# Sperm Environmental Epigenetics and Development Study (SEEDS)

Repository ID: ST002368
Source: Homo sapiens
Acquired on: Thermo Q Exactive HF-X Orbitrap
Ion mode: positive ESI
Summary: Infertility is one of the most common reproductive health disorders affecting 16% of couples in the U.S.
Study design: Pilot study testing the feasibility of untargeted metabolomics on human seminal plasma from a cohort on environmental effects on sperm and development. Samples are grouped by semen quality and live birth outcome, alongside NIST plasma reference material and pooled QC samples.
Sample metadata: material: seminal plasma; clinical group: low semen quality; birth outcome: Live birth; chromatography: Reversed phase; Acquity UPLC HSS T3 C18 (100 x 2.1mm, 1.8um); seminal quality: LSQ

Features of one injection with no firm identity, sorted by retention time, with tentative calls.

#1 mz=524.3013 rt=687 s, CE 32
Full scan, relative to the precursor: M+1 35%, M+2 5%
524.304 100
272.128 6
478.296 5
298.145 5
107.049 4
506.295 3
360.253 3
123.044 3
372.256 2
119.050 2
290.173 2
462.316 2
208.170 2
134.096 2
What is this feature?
Losses from the precursor: CH2O2 to 478.296. Fragments with one fitting formula: 134.096 C9H12N+, 123.044 C7H7O2+, 107.049 C7H7O+.

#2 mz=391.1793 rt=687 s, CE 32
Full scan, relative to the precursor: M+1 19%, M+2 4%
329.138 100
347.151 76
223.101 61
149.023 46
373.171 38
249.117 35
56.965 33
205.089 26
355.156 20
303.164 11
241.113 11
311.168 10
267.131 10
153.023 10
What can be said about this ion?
Unassigned.

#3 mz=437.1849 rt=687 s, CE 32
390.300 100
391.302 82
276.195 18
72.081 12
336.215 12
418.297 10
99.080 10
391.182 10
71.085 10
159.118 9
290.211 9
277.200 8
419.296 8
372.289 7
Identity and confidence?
Fragments with one fitting formula: 99.080 C6H11O+, 72.081 C4H10N+, 71.085 C5H11+. The spectrum may be mixed.

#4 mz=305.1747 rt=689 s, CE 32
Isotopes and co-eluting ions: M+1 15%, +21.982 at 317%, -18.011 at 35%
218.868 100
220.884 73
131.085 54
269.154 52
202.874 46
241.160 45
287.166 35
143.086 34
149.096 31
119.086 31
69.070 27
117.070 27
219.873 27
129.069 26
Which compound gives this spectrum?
Tentative composition C18H25O4+. A better scan would help confirm this. (p = 0.74).
Annotated peaks: 69.070 = C5H9+; 117.070 = C9H9+; 119.086 = C9H11+; 129.069 = C10H9+; 131.085 = C10H11+; 143.086 = C11H11+; 149.096 = C10H13O+; 241.160 = C17H21O+ (loss of CH2O2 + H2O); 269.154 = C18H21O2+ (loss of 2 H2O)

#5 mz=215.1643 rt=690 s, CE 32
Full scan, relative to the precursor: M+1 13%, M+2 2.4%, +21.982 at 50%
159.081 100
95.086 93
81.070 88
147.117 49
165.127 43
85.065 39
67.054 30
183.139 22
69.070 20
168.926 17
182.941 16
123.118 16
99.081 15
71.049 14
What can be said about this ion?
Ion C12H23O3+, likely [M+H]+ of C12H22O3; structure open. (p = 0.95).
Annotated peaks: 67.054 = C5H7+; 69.070 = C5H9+; 71.049 = C4H7O+; 81.070 = C6H9+; 85.065 = C5H9O+; 95.086 = C7H11+; 99.081 = C6H11O+; 123.118 = C9H15+ (loss of C3H8O3); 147.117 = C11H15+ (loss of CH8O3); 165.127 = C11H17O+ (loss of CH6O2); 183.139 = C11H19O2+ (loss of CH4O)

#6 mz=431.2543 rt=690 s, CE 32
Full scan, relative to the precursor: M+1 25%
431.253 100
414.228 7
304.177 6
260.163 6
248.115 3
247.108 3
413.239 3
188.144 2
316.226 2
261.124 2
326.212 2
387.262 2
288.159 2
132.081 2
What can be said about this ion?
Tentative composition C24H35N2O5+. (p = 0.80).
Annotated peaks: 132.081 = C9H10N+; 188.144 = C13H18N+; 247.108 = C13H15N2O3+; 261.124 = C14H17N2O3+; 288.159 = C17H22NO3+; 316.226 = C20H30NO2+; 326.212 = C21H28NO2+; 414.228 = C24H32NO5+ (loss of NH3); 431.253 = C24H35N2O5+ precursor

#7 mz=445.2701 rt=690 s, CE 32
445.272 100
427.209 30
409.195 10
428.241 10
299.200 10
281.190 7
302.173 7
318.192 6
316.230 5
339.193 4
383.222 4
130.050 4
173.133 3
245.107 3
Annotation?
Tentative composition C25H37N2O5+. A better scan would help confirm this. The spectrum may be mixed.

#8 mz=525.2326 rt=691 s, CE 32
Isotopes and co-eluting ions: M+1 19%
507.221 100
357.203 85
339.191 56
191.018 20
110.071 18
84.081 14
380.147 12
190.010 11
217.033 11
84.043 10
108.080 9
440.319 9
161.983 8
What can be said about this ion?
Formula candidates: C25H34N4NaO7+, score 0.22. Fragments with one fitting formula: 84.081 C5H10N+.
